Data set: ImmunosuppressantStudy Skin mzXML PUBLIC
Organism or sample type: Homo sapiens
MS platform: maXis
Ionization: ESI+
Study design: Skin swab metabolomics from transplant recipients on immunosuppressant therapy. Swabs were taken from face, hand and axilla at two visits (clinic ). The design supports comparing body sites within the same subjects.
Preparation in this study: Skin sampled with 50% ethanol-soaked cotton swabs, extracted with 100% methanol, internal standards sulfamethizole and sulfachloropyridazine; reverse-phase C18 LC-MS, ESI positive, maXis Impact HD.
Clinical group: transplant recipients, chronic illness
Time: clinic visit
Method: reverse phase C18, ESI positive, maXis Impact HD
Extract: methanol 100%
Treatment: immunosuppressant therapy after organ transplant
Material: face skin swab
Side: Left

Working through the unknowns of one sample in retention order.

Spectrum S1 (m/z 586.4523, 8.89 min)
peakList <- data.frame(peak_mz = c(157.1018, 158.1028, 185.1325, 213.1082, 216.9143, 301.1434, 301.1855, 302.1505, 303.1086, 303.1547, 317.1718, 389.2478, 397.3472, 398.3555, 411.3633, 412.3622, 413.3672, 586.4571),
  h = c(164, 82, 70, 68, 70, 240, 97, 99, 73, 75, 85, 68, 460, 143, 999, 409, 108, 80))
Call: Small ions: 157.1018 C12H13+.

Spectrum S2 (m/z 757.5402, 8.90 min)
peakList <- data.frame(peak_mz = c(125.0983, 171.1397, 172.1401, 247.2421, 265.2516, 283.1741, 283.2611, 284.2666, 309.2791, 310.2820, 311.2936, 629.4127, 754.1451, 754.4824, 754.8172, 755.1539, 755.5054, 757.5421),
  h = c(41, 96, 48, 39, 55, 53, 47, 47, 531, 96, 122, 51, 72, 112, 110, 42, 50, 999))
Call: Likely formula C40H78O11 ([M+Na]+, ion C40H78NaO11+). This ion alone may not settle the call. Confidence 0.80.
Annotated peaks: 247.2421 C18H31+; 283.1741 C12H27O7+; 309.2791 C20H37O2+; 311.2936 C20H39O2+; 757.5421 C40H78NaO11+ (precursor)

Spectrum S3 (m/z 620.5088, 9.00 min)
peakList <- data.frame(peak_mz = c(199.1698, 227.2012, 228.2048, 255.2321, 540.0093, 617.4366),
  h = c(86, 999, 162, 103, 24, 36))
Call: [M+NH4]+ of C34H66O8; a weak lead is CCCCCCCCCCCC(=O)OCCOCCOCCOCCOCCOC(=O)CCCCCCCCCCC or something close to it. Likely class: Fatty Acyls. Confidence 0.57.
Annotated peaks: 199.1698 C12H23O2+; 227.2012 C14H27O2+; 255.2321 C16H31O2+
Structure candidates for C34H66O8 [M+NH4]+, most likely first: CCCCCCCCCCCC(=O)OCCOCCOCCOCCOCCOC(=O)CCCCCCCCCCC: 0.57; other: 0.43

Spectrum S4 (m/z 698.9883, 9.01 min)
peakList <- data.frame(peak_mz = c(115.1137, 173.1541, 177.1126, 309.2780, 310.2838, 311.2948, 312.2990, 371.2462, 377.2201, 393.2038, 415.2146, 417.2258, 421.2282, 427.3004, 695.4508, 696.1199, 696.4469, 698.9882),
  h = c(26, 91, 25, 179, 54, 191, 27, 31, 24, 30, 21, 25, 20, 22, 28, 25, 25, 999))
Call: Small ions: 173.1541 C10H21O2+.

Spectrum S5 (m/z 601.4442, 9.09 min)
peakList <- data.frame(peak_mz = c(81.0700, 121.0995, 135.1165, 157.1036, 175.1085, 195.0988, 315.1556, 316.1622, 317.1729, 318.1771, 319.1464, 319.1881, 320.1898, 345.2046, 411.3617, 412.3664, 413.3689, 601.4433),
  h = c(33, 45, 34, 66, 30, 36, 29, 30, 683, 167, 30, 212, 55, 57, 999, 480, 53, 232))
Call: Tentative composition C37H61O6+. A better scan would help confirm this. Confidence 0.56.
Annotated peaks: 317.1729 C19H25O4+; 345.2046 C21H29O4+; 411.3617 C29H47O+; 601.4433 C37H61O6+ (precursor)

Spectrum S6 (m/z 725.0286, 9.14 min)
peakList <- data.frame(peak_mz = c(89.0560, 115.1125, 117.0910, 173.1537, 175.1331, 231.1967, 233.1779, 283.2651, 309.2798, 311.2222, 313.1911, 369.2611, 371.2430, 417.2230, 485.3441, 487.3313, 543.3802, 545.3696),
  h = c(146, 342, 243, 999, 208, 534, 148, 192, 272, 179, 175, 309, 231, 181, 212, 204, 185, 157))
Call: Small ions: 115.1125 C7H15O+.

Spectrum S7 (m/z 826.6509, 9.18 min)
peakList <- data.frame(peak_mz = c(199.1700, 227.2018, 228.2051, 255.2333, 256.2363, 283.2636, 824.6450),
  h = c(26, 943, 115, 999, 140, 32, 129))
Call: Likely formula C44H86O12 ([M+NH4]+, ion C44H90NO12+). What was isolated is the M+2 isotope of that ion. Confidence 0.78.

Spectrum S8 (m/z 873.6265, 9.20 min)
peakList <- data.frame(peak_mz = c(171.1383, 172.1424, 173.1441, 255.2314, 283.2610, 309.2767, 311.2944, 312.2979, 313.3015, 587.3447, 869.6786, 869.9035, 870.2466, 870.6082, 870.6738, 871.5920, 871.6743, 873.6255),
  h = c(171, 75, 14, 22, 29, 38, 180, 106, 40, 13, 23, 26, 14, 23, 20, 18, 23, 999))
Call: Likely formula C46H90O13 ([M+Na]+, ion C46H90NaO13+). Likely class: Glycerolipids. This ion alone may not settle the call. Confidence 0.86.
Annotated peaks: 171.1383 C10H19O2+; 255.2314 C16H31O2+; 309.2767 C18H38NaO2+; 311.2944 C20H39O2+; 873.6255 C46H90NaO13+ (precursor)

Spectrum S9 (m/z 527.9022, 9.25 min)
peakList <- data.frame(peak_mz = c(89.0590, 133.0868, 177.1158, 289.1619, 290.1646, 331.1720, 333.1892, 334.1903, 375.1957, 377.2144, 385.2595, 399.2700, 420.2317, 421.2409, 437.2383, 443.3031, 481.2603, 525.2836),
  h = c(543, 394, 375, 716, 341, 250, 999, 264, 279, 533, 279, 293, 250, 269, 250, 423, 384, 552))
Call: Small ions: 133.0868 C6H13O3+, 89.0590 C4H9O2+. Often a marker: 133.0868 (polyethylene glycol unit), 89.0590 (polyethylene glycol unit); isomers are possible.

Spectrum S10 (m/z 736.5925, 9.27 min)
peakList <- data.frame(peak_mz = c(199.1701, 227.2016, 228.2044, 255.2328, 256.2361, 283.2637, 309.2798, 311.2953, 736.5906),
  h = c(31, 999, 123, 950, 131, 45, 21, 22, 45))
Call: Likely formula C40H78O10 ([M+NH4]+, ion C40H82NO10+). Likely class: Glycerolipids. A better scan would help confirm this. Confidence 0.88.
Annotated peaks: 227.2016 C14H27O2+; 255.2328 C16H31O2+; 283.2637 C18H35O2+; 736.5906 C40H82NO10+ (precursor)
Structure candidates for C40H78O10 [M+NH4]+, most likely first: CCCCCCCCCCCCCC(=O)OCCOCCOCCOCCOCCOCCOCCOC(=O)CCCCCCCCCCC (in silico): 0.15; other: 0.85

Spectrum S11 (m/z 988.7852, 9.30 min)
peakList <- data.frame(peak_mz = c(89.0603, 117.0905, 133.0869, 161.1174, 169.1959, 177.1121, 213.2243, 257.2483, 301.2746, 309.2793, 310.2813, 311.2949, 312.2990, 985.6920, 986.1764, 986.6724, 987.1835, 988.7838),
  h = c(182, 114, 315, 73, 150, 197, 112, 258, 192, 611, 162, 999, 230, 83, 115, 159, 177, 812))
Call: Small ions: 169.1959 C12H25+, 133.0869 C6H13O3+, 89.0603 C4H9O2+. Often a marker: 133.0869 (polyethylene glycol unit), 89.0603 (polyethylene glycol unit); isomers are possible.

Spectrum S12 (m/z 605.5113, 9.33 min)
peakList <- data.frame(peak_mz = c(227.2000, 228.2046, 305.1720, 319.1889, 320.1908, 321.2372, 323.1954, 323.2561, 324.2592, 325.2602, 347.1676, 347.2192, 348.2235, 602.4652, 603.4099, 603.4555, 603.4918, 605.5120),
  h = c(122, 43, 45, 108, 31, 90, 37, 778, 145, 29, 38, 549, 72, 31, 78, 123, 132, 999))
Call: Tentative composition C36H70NaO5+. This ion alone may not settle the call.

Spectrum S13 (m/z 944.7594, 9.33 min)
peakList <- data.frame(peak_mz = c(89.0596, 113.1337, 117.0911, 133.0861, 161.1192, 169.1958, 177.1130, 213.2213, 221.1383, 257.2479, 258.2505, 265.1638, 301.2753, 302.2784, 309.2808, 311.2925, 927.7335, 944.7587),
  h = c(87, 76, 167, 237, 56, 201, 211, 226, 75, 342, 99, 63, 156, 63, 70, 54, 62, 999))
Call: Mass differences fit NH3 to 927.7335. Small ions: 169.1958 C12H25+, 89.0596 C4H9O2+. Often a marker: 89.0596 (polyethylene glycol unit); isomers are possible.

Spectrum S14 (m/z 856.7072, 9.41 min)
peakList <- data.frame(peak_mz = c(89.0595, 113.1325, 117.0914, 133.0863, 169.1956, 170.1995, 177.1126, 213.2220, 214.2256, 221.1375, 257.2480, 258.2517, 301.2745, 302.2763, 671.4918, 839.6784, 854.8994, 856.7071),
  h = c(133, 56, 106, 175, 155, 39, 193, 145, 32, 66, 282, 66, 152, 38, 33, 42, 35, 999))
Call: Likely formula C46H94O12 ([M+NH4]+, ion C46H98NO12+). Confidence 0.90.
Annotated peaks: 113.1325 C8H17+; 117.0914 C6H13O2+; 169.1956 C12H25+; 213.2220 C14H29O+; 257.2480 C16H33O2+; 301.2745 C18H37O3+; 671.4918 C34H71O12+; 839.6784 C46H95O12+ (loss of NH3); 856.7071 C46H98NO12+ (precursor)
Structure candidates for C46H94O12 [M+NH4]+, most likely first: CCCCCCCCCCCCOCCOCCOCCOCCOCCOCCOCCOCCOCCOCCOCCOCCCCCCCCCCCC: 0.30; other: 0.70

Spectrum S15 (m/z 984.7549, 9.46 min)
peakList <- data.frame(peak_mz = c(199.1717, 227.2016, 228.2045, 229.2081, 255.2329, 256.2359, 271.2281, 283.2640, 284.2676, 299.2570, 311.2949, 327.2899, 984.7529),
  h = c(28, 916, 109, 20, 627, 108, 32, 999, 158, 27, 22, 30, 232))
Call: [M+NH4]+ of C52H102O15; a weak lead is CCCCCCCCCCCCCCCC(=O)OCCOCCOCCOCCOCCOCCOCCOCCOCCOCCOCCOCCOC(=O)CCCCCCCCCCC or something close to it. Likely class: Glycerolipids. Confidence 0.68.
Annotated peaks: 227.2016 C14H27O2+; 255.2329 C16H31O2+; 283.2640 C18H35O2+; 984.7529 C52H106NO15+ (precursor)
Structure candidates for C52H102O15 [M+NH4]+, most likely first: CCCCCCCCCCCCCCCC(=O)OCCOCCOCCOCCOCCOCCOCCOCCOCCOCCOCCOCCOC(=O)CCCCCCCCCCC: 0.68; other: 0.32

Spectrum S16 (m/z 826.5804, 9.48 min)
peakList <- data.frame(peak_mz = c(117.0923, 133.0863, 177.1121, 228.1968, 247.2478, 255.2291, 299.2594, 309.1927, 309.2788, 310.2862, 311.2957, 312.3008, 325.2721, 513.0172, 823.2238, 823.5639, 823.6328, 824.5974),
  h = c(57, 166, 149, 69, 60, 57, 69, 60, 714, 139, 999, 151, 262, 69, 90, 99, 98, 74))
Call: Tentatively the lipid PI O-33:1 (C42H81O12P, [M+NH4]+). Confidence 0.61.
Annotated peaks: 228.1968 C13H26NO2+; 299.2594 C18H35O3+; 309.1927 C14H29O7+; 309.2788 C20H37O2+; 311.2957 C20H39O2+; 325.2721 C20H37O3+

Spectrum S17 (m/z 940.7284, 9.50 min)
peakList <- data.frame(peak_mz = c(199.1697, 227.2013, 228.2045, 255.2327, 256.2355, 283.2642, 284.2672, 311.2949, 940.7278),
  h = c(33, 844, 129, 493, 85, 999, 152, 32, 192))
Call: [M+NH4]+ of C50H98O14; a weak lead is CCCCCCCCCCCCCCCC(=O)OCCOCCOCCOCCOCCOCCOCCOCCOCCOCCOCCOC(=O)CCCCCCCCCCC or something close to it. Likely class: Glycerolipids. Confidence 0.63.
Annotated peaks: 227.2013 C14H27O2+; 255.2327 C16H31O2+; 283.2642 C18H35O2+; 940.7278 C50H102NO14+ (precursor)
Structure candidates for C50H98O14 [M+NH4]+, most likely first: CCCCCCCCCCCCCCCC(=O)OCCOCCOCCOCCOCCOCCOCCOCCOCCOCCOCCOC(=O)CCCCCCCCCCC: 0.63; other: 0.37

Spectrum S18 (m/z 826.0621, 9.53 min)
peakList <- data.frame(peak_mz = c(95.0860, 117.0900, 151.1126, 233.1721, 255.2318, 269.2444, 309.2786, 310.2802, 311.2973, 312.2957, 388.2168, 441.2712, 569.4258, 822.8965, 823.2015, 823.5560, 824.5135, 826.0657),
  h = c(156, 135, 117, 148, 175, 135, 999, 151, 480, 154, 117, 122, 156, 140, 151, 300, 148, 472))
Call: Small ions: 151.1126 C10H15O+, 95.0860 C7H11+.

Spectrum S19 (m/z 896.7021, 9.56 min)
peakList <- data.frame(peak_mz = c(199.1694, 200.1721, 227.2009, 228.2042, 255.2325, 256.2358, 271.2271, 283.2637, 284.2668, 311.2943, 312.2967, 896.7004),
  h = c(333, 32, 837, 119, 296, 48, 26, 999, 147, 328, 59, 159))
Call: [M+NH4]+ of C48H94O13; a weak lead is CCCCCCCCCCCCCCCC(=O)OCCOCCOCCOCCOCCOCCOCCOCCOCCOCCOC(=O)CCCCCCCCCCC or something close to it. Likely class: Glycerolipids. Confidence 0.51.
Annotated peaks: 199.1694 C12H23O2+; 227.2009 C14H27O2+; 255.2325 C16H31O2+; 283.2637 C18H35O2+; 311.2943 C20H39O2+; 896.7004 C48H98NO13+ (precursor)
Structure candidates for C48H94O13 [M+NH4]+, most likely first: CCCCCCCCCCCCCCCC(=O)OCCOCCOCCOCCOCCOCCOCCOCCOCCOCCOC(=O)CCCCCCCCCCC: 0.33; CCCCCCCCCCCCCCCCCC(=O)OCCOCCOCCOCCOCCOCCOCCOCCOCCOCCOC(=O)CCCCCCCCC: 0.29; other: 0.38

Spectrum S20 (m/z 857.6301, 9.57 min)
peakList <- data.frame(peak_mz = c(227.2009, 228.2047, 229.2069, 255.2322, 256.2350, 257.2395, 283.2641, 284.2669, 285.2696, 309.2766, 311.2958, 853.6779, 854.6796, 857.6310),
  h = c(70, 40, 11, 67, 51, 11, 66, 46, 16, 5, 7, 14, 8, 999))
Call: [M+Na]+ of C46H90O12; a weak lead is CCCCCCCCCCCCCCCC(=O)OCCOCCOCCOCCOCCOCCOCCOCCOCCOC(=O)CCCCCCCCCCC or something close to it. Confidence 0.59.
Annotated peaks: 227.2009 C14H27O2+; 255.2322 C16H31O2+; 283.2641 C18H35O2+; 309.2766 C18H38NaO2+; 311.2958 C20H39O2+; 857.6310 C46H90NaO12+ (precursor)
Structure candidates for C46H90O12 [M+Na]+, most likely first: CCCCCCCCCCCCCCCC(=O)OCCOCCOCCOCCOCCOCCOCCOCCOCCOC(=O)CCCCCCCCCCC: 0.59; CCCCCCCCCCCCCCCCCC(=O)OCCOCCOCCOCCOCCOCCOCCOCCOCCOC(=O)CCCCCCCCC: 0.05; other: 0.36

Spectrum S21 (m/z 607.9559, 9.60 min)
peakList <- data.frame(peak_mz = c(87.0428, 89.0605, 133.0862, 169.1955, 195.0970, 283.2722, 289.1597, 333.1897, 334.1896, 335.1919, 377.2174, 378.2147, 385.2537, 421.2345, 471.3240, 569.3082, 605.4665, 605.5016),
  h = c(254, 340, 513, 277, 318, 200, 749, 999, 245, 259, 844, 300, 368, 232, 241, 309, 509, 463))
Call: Small ions: 169.1955 C12H25+, 89.0605 C4H9O2+. Often a marker: 89.0605 (polyethylene glycol unit); isomers are possible.

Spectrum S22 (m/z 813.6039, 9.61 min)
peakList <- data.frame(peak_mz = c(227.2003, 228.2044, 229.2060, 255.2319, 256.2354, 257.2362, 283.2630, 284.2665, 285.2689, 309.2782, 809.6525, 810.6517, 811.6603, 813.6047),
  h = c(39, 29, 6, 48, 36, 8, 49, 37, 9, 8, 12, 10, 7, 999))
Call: The ion is C44H86NaO11+. This ion alone may not settle the call.

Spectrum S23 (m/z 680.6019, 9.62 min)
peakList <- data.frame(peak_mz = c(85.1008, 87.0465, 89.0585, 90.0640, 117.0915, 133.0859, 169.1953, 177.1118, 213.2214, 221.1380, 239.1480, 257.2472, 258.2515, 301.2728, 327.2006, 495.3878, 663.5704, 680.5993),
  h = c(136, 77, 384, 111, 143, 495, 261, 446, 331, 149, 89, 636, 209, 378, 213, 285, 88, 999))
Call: [M+NH4]+ of C38H78O8; a weak lead is CCCCCCCCCCCCOCCOCCOCCOCCOCCOCCOCCOCCCCCCCCCCCC or something close to it. Likely class: Organooxygen compounds. Confidence 0.55.
Annotated peaks: 85.1008 C6H13+; 117.0915 C6H13O2+; 169.1953 C12H25+; 213.2214 C14H29O+; 239.1480 C10H23O6+; 257.2472 C16H33O2+; 301.2728 C18H37O3+; 327.2006 C14H31O8+; 495.3878 C26H55O8+; 680.5993 C38H82NO8+ (precursor)
Structure candidates for C38H78O8 [M+NH4]+, most likely first: CCCCCCCCCCCCOCCOCCOCCOCCOCCOCCOCCOCCCCCCCCCCCC: 0.55; other: 0.45

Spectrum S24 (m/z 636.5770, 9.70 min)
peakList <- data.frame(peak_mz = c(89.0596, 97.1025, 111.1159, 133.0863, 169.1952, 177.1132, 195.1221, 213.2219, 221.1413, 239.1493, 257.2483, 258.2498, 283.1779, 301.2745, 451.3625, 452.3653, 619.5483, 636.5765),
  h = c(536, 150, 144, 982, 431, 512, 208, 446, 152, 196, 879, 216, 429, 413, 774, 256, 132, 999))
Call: [M+NH4]+ of C36H74O7; a weak lead is CCCCCCCCCCCCOCCOCCOCCOCCOCCOCCOCCCCCCCCCCCC or something close to it. Likely class: Organooxygen compounds. Confidence 0.52.
Annotated peaks: 111.1159 C8H15+; 169.1952 C12H25+; 195.1221 C8H19O5+; 213.2219 C14H29O+; 239.1493 C10H23O6+; 257.2483 C16H33O2+; 301.2745 C18H37O3+; 451.3625 C24H51O7+; 619.5483 C36H75O7+ (loss of NH3); 636.5765 C36H78NO7+ (precursor)
Structure candidates for C36H74O7 [M+NH4]+, most likely first: CCCCCCCCCCCCOCCOCCOCCOCCOCCOCCOCCCCCCCCCCCC: 0.41; other: 0.59

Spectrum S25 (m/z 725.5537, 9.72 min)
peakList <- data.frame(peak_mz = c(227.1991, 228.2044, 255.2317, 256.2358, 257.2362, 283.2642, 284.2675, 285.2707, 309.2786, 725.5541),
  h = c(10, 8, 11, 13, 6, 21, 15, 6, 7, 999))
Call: [M+Na]+ of C40H78O9; a weak lead is CCCCCCCCCCCCCCCC(=O)OCCOCCOCCOCCOCCOCCOC(=O)CCCCCCCCCCC or something close to it.
